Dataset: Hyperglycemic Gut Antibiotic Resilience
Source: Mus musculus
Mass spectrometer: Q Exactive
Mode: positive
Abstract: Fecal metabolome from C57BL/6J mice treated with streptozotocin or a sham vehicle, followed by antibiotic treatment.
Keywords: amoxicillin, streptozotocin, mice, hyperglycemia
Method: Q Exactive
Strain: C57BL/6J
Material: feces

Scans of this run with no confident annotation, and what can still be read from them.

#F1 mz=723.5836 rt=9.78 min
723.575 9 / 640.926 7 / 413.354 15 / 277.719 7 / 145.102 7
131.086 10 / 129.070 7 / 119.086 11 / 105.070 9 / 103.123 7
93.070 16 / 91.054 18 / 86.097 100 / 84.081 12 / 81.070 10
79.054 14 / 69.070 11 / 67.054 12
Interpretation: By mass alone: 145.102 C11H13+, 131.086 C10H11+, 129.070 C10H9+, 119.086 C9H11+, 105.070 C8H9+, 103.123 C5H15N2+, 93.070 C7H9+, 91.054 C7H7+, 86.097 C5H12N+, 84.081 C5H10N+, 81.070 C6H9+, 79.054 C6H7+, 69.070 C5H9+, 67.054 C5H7+. Possible markers: 91.054 (benzyl or tropylium), 86.097 (leucine or isoleucine immonium).

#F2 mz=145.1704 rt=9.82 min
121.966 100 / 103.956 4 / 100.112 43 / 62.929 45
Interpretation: Likely formula C8H20N2 ([M+H]+, ion C8H21N2+). Some main peaks are unassigned, so the spectrum may be mixed.

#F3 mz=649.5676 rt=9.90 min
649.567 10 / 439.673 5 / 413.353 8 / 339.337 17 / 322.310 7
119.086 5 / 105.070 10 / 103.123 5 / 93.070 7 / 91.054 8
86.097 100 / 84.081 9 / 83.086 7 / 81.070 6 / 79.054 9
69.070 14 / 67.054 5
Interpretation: Tentative formulas, best first: C43H73N2O2+ (score 0.65, explains 96%). Assuming C43H73N2O2+: fragment formulas: 413.353 C27H45N2O+, 339.337 C21H43N2O+, 322.310 C21H40NO+, 119.086 C9H11+, 105.070 C8H9+, 103.123 C5H15N2+, 93.070 C7H9+, 91.054 C7H7+, 86.097 C5H12N+, 84.081 C5H10N+, 83.086 C6H11+, 81.070 C6H9+, 79.054 C6H7+, 69.070 C5H9+, 67.054 C5H7+.

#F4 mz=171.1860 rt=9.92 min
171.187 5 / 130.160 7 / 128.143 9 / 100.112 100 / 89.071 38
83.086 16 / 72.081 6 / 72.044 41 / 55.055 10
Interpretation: Likely formula C10H22N2 ([M+H]+, ion C10H23N2+). Estimated probability 0.87.
Assigned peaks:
55.055 C4H7+
72.081 C4H10N+ (C6H13N lost)
83.086 C6H11+ (C4H12N2 lost)
100.112 C6H14N+ (C4H9N lost)
128.143 C8H18N+ (C2H5N lost)
130.160 C8H20N+ (C2H3N lost)
171.187 C10H23N2+ precursor

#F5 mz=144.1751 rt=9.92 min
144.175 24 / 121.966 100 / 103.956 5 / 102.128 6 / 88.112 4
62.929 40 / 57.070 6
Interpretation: Ion formula probably C9H22N+. Some main peaks are unassigned, so the spectrum may be mixed.
